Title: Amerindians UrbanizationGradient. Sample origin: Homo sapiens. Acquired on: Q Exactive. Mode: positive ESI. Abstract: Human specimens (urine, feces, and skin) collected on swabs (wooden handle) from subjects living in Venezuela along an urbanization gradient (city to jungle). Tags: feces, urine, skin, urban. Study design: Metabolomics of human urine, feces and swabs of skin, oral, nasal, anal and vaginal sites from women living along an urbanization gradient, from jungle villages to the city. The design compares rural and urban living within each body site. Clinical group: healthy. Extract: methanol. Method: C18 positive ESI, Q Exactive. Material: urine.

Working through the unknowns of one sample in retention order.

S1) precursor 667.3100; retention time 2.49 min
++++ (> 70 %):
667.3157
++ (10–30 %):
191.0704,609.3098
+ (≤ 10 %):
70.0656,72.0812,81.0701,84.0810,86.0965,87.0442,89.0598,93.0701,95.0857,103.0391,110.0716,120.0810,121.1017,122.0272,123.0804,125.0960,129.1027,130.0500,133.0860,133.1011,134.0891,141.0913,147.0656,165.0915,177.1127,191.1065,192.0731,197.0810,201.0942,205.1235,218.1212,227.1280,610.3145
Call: Low-mass fragments fit 141.0913 C8H13O2+, 133.0860 C6H13O3+, 120.0810 C8H10N+, 103.0391 C4H7O3+, 95.0857 C7H11+, 89.0598 C4H9O2+, 87.0442 C4H7O2+, 86.0965 C5H12N+, 84.0810 C5H10N+, 81.0701 C6H9+, 70.0656 C4H8N+. Often a marker: 133.0860 (polyethylene glycol unit), 89.0598 (polyethylene glycol unit); isomers are possible.

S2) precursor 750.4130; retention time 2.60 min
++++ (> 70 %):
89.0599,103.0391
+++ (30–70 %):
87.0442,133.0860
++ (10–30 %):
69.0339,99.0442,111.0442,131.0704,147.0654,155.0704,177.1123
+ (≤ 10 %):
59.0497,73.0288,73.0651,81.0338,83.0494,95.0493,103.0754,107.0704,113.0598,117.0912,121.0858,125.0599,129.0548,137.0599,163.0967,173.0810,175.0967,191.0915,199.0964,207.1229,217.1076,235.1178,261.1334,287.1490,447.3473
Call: C32H64NO18+; most likely C32H60O18 as [M+NH4]+. No structure assigned.
Peaks: m/z 59.0497 C3H7O+; m/z 69.0339 C4H5O+; m/z 73.0288 C3H5O2+; m/z 83.0494 C5H7O+; m/z 87.0442 C4H7O2+; m/z 89.0599 C4H9O2+; m/z 99.0442 C5H7O2+; m/z 103.0391 C4H7O3+; m/z 103.0754 C5H11O2+; m/z 111.0442 C6H7O2+; m/z 125.0599 C7H9O2+; m/z 131.0704 C6H11O3+; m/z 133.0860 C6H13O3+; m/z 137.0599 C8H9O2+; m/z 147.0654 C6H11O4+; m/z 155.0704 C8H11O3+; m/z 173.0810 C8H13O4+; m/z 175.0967 C8H15O4+; m/z 177.1123 C8H17O4+; m/z 199.0964 C10H15O4+

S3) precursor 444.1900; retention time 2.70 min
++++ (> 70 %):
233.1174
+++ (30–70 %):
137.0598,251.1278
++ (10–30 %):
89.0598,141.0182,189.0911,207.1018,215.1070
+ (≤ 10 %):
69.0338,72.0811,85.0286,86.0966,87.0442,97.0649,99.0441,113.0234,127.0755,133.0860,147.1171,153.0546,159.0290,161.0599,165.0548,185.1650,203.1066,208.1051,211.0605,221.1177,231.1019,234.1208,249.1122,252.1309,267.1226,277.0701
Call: Low-mass fragments fit 89.0598 C4H9O2+, 85.0286 C4H5O2+. Formula candidates: C19H31N3O7P+, score 0.14.

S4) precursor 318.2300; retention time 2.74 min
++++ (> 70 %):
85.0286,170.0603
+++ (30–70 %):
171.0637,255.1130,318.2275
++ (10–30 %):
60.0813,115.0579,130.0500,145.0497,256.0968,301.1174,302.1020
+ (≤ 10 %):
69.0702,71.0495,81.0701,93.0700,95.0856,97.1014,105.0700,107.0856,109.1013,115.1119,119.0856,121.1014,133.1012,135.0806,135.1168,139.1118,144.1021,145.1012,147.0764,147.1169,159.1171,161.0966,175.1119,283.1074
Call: Low-mass fragments fit 139.1118 C9H15O+, 107.0856 C8H11+, 95.0856 C7H11+, 93.0700 C7H9+, 85.0286 C4H5O2+, 81.0701 C6H9+, 60.0813 C3H10N+. Often a marker: 85.0286 (the acylcarnitine marker); isomers are possible.

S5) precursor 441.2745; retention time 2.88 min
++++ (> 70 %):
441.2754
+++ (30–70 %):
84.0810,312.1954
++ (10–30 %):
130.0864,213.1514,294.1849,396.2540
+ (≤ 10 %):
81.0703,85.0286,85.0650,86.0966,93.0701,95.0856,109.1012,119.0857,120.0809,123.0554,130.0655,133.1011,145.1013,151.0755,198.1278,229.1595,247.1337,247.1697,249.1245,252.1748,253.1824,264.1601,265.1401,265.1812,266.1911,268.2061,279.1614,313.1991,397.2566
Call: Tentative composition C26H37N2O4+.
Peaks: m/z 84.0810 C5H10N+; m/z 86.0966 C5H12N+; m/z 95.0856 C7H11+; m/z 120.0809 C8H10N+; m/z 123.0554 C6H7N2O+; m/z 130.0655 C9H8N+; m/z 130.0864 C6H12NO2+; m/z 151.0755 C9H11O2+; m/z 198.1278 C14H16N+; m/z 213.1514 C15H19N+•; m/z 247.1697 C16H23O2+; m/z 249.1245 C13H17N2O3+; m/z 252.1748 C18H22N+; m/z 265.1812 C16H25O3+; m/z 266.1911 C19H24N+; m/z 268.2061 C19H26N+; m/z 294.1849 C20H24NO+; m/z 312.1954 C20H26NO2+; m/z 396.2540 C25H34NO3+ loss of CH3NO; m/z 441.2754 precursor

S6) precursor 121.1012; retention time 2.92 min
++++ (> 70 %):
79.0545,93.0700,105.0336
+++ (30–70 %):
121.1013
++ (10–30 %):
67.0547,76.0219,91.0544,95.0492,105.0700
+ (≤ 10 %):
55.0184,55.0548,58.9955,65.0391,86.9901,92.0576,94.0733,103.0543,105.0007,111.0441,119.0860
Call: Ion formula C9H13+; adduct and structure open.
Peaks: m/z 65.0391 C5H5+ loss of C4H8; m/z 67.0547 C5H7+ loss of C4H6; m/z 79.0545 C6H7+ loss of C3H6; m/z 91.0544 C7H7+ loss of C2H6; m/z 93.0700 C7H9+ loss of C2H4; m/z 105.0700 C8H9+ loss of CH4; m/z 121.1013 precursor

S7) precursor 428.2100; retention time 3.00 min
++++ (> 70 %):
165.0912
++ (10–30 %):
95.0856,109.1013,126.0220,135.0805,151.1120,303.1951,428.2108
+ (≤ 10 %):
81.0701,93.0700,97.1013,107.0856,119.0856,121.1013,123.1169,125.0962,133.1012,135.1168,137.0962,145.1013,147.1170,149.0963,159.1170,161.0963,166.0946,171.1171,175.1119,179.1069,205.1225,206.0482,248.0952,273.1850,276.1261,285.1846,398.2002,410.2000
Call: Formula candidates: C21H34NO6S+, score 0.87. If right, neutral C21H33NO6S, [M+H]+. If C21H34NO6S+: fragments: 410.2000 C21H32NO5S+, 303.1951 C19H27O3+, 285.1846 C19H25O2+, 276.1261 C12H22NO4S+, 273.1850 C18H25O2+, 248.0952 C10H18NO4S+, 206.0482 C7H12NO4S+, 205.1225 C13H17O2+, 175.1119 C12H15O+, 165.0912 C10H13O2+, 159.1170 C12H15+, 151.1120 C10H15O+, 147.1170 C11H15+, 145.1013 C11H13+, 137.0962 C9H13O+, 135.0805 C9H11O+, 133.1012 C10H13+, 126.0220 C2H8NO3S+, 125.0962 C8H13O+, 123.1169 C9H15+, 121.1013 C9H13+, 119.0856 C9H11+, 109.1013 C8H13+, 107.0856 C8H11+, 95.0856 C7H11+, 93.0700 C7H9+, 81.0701 C6H9+.

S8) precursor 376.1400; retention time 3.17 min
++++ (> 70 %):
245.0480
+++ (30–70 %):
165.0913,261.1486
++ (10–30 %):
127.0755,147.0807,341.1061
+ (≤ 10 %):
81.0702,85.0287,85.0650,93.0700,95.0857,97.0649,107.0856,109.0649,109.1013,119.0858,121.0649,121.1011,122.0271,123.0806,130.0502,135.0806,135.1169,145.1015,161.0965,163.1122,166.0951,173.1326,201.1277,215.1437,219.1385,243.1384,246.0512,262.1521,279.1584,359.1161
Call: Tentatively Cc1c(C)c2c(c(C)c1OS(=O)(=O)O)CCC(C)(CCC(=O)O)O2 (C16H22O7S, [M+NH4]+).
Peaks: m/z 81.0702 C6H9+; m/z 85.0650 C5H9O+; m/z 95.0857 C7H11+; m/z 109.0649 C7H9O+; m/z 121.0649 C8H9O+; m/z 127.0755 C7H11O2+; m/z 147.0807 C10H11O+; m/z 165.0913 C10H13O2+; m/z 245.0480 C10H13O5S+; m/z 341.1061 C16H21O6S+ loss of H2O + NH3; m/z 359.1161 C16H23O7S+ loss of NH3
Candidates for C16H22O7S [M+NH4]+, with the chance of each: Cc1c(C)c2c(c(C)c1OS(=O)(=O)O)CCC(C)(CCC(=O)O)O2 0.52; Cc1c(C)c(OS(=O)(=O)O)c(C)c(CCC2(C)CCC(=O)O2)c1O 0.14; none of these 0.34

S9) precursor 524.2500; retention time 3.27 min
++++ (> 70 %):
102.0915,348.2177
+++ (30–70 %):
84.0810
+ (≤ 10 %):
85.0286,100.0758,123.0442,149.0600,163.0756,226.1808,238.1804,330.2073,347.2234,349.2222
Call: C26H38NO10+; most likely C26H37NO10 as [M+H]+. No structure assigned.
Peaks: m/z 84.0810 C5H10N+; m/z 102.0915 C5H12NO+; m/z 123.0442 C7H7O2+; m/z 330.2073 C20H28NO3+; m/z 348.2177 C20H30NO4+

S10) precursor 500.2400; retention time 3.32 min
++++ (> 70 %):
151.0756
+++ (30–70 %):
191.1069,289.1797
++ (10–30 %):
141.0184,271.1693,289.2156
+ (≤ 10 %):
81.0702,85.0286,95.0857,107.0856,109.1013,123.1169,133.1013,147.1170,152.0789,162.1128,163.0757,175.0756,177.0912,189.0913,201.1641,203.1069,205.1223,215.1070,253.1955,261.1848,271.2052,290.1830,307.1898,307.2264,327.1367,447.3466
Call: Low-mass fragments fit 162.1128 C7H16NO3+. Formula candidates: C26H34N3O7+, score 0.24.

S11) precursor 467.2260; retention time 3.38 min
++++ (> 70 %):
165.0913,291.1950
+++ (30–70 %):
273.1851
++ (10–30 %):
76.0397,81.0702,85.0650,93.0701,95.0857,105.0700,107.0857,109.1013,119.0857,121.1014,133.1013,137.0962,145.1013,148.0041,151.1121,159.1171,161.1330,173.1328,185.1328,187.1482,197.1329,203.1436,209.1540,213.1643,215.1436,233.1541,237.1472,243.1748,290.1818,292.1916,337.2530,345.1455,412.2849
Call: Losses from the precursor: C6H8O6 to 291.1950. Low-mass fragments fit 173.1328 C13H17+, 161.1330 C12H17+, 159.1171 C12H15+, 151.1121 C10H15O+, 145.1013 C11H13+, 137.0962 C9H13O+, 133.1013 C10H13+, 121.1014 C9H13+, 119.0857 C9H11+, 109.1013 C8H13+, 107.0857 C8H11+, 105.0700 C8H9+, 95.0857 C7H11+, 93.0701 C7H9+, 85.0650 C5H9O+, 81.0702 C6H9+, 76.0397 C2H6NO2+.

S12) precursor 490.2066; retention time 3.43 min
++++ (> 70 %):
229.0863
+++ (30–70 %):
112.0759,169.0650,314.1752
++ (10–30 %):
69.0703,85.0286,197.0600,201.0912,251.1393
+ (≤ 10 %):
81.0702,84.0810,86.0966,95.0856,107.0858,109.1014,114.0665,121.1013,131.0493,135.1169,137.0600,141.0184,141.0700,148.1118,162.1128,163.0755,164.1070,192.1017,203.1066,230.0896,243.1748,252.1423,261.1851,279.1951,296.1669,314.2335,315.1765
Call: C25H32NO9+; most likely C25H31NO9 as [M+H]+. No structure assigned.
Peaks: m/z 69.0703 C5H9+; m/z 81.0702 C6H9+; m/z 84.0810 C5H10N+; m/z 85.0286 C4H5O2+; m/z 86.0966 C5H12N+; m/z 95.0856 C7H11+; m/z 112.0759 C6H10NO+; m/z 137.0600 C8H9O2+; m/z 141.0700 C11H9+; m/z 162.1128 C7H16NO3+; m/z 163.0755 C10H11O2+; m/z 164.1070 C10H14NO+; m/z 169.0650 C12H9O+; m/z 197.0600 C13H9O2+; m/z 201.0912 C13H13O2+; m/z 229.0863 C14H13O3+; m/z 261.1851 C17H25O2+; m/z 279.1951 C17H27O3+; m/z 314.1752 C19H24NO3+
Candidates for C25H31NO9 [M+H]+, with the chance of each: COc1cc(C=CC=CC=CC(=O)N2CCCCC2)ccc1OC1OC(C(=O)O)C(O)C(O)C1O (in silico) 0.15; none of these 0.85

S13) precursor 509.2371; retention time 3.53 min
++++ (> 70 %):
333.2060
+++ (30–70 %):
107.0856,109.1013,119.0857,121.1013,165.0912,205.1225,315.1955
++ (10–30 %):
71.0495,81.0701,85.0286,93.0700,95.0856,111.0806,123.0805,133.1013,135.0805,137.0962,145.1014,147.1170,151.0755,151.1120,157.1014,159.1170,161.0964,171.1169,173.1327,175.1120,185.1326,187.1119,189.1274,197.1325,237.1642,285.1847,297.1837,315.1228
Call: Tentative composition C26H37O10+.
Peaks: m/z 71.0495 C4H7O+; m/z 81.0701 C6H9+; m/z 85.0286 C4H5O2+; m/z 93.0700 C7H9+; m/z 95.0856 C7H11+; m/z 107.0856 C8H11+; m/z 109.1013 C8H13+; m/z 111.0806 C7H11O+; m/z 119.0857 C9H11+; m/z 121.1013 C9H13+; m/z 123.0805 C8H11O+; m/z 133.1013 C10H13+; m/z 135.0805 C9H11O+; m/z 137.0962 C9H13O+; m/z 145.1014 C11H13+; m/z 147.1170 C11H15+; m/z 151.0755 C9H11O2+; m/z 151.1120 C10H15O+; m/z 157.1014 C12H13+; m/z 159.1170 C12H15+; m/z 161.0964 C11H13O+; m/z 165.0912 C10H13O2+; m/z 171.1169 C13H15+; m/z 173.1327 C13H17+; m/z 175.1120 C12H15O+; m/z 185.1326 C14H17+; m/z 187.1119 C13H15O+; m/z 189.1274 C13H17O+; m/z 197.1325 C15H17+; m/z 205.1225 C13H17O2+; m/z 237.1642 C18H21+; m/z 285.1847 C19H25O2+; m/z 315.1228 C18H19O5+; m/z 315.1955 C20H27O3+; m/z 333.2060 C20H29O4+

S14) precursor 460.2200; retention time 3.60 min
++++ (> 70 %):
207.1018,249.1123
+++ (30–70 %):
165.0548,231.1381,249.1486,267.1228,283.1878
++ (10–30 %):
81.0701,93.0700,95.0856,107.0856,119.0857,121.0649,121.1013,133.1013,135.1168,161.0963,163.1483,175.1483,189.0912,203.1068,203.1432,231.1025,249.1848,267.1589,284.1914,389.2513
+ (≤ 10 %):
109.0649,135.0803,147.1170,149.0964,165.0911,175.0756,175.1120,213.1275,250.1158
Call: Tentative composition C21H34NO10+. This scan alone may not settle the call.
Peaks: m/z 81.0701 C6H9+; m/z 93.0700 C7H9+; m/z 95.0856 C7H11+; m/z 107.0856 C8H11+; m/z 109.0649 C7H9O+; m/z 119.0857 C9H11+; m/z 121.0649 C8H9O+; m/z 121.1013 C9H13+; m/z 133.1013 C10H13+; m/z 135.0803 C9H11O+; m/z 135.1168 C10H15+; m/z 147.1170 C11H15+; m/z 149.0964 C10H13O+; m/z 161.0963 C11H13O+; m/z 163.1483 C12H19+; m/z 165.0548 C9H9O3+; m/z 165.0911 C10H13O2+; m/z 175.0756 C11H11O2+; m/z 175.1120 C12H15O+; m/z 175.1483 C13H19+; m/z 189.0912 C12H13O2+; m/z 203.1068 C13H15O2+; m/z 203.1432 C14H19O+; m/z 207.1018 C12H15O3+; m/z 213.1275 C15H17O+; m/z 231.1025 C14H15O3+; m/z 231.1381 C15H19O2+; m/z 249.1123 C14H17O4+; m/z 249.1486 C15H21O3+; m/z 249.1848 C16H25O2+; m/z 267.1228 C14H19O5+; m/z 267.1589 C15H23O4+

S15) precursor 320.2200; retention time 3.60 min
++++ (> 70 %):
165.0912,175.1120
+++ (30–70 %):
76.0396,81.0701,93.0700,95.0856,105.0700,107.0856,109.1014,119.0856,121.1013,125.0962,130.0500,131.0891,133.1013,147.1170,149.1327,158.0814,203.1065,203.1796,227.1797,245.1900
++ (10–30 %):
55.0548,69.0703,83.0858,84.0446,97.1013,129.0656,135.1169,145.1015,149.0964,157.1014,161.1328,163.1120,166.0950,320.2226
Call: Low-mass fragments fit 158.0814 C7H12NO3+, 149.1327 C11H17+, 135.1169 C10H15+, 130.0500 C5H8NO3+, 125.0962 C8H13O+, 121.1013 C9H13+, 119.0856 C9H11+, 109.1014 C8H13+, 107.0856 C8H11+, 105.0700 C8H9+, 97.1013 C7H13+, 95.0856 C7H11+, 93.0700 C7H9+, 84.0446 C4H6NO+, 83.0858 C6H11+, 81.0701 C6H9+, 76.0396 C2H6NO2+, 69.0703 C5H9+, 55.0548 C4H7+. Often a marker: 84.0446 (glutamate or glutamine fragment); isomers are possible.

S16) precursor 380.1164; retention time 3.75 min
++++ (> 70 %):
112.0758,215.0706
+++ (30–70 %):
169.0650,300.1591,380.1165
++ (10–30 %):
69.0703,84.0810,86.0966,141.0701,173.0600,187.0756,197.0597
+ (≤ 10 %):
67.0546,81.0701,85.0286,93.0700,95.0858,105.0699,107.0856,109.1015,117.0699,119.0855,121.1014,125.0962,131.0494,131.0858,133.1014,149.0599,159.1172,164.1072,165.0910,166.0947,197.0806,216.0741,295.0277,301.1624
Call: C18H22NO6S+; most likely C18H21NO6S as [M+H]+. No structure assigned.
Peaks: m/z 67.0546 C5H7+; m/z 69.0703 C5H9+; m/z 81.0701 C6H9+; m/z 84.0810 C5H10N+; m/z 85.0286 C4H5O2+; m/z 86.0966 C5H12N+; m/z 93.0700 C7H9+; m/z 95.0858 C7H11+; m/z 105.0699 C8H9+; m/z 107.0856 C8H11+; m/z 109.1015 C8H13+; m/z 112.0758 C6H10NO+; m/z 117.0699 C9H9+; m/z 119.0855 C9H11+; m/z 121.1014 C9H13+; m/z 125.0962 C8H13O+; m/z 131.0494 C9H7O+; m/z 131.0858 C10H11+; m/z 133.1014 C10H13+; m/z 141.0701 C11H9+; m/z 149.0599 C9H9O2+; m/z 159.1172 C12H15+; m/z 164.1072 C10H14NO+; m/z 165.0910 C10H13O2+; m/z 169.0650 C12H9O+; m/z 173.0600 C11H9O2+; m/z 187.0756 C12H11O2+; m/z 197.0597 C13H9O2+; m/z 197.0806 C10H13O4+; m/z 215.0706 C13H11O3+; m/z 295.0277 C13H11O6S+ loss of C5H11N; m/z 300.1591 C18H22NO3+ loss of SO3; m/z 380.1165 precursor
Candidates for C18H21NO6S [M+H]+, with the chance of each: O=C(C=CC=CC=Cc1ccc(OS(=O)(=O)O)c(O)c1)N1CCCCC1 (in silico) 0.05; O=C(C=CC=CC=Cc1ccc(O)c(OS(=O)(=O)O)c1)N1CCCCC1 (in silico) 0.05; none of these 0.90
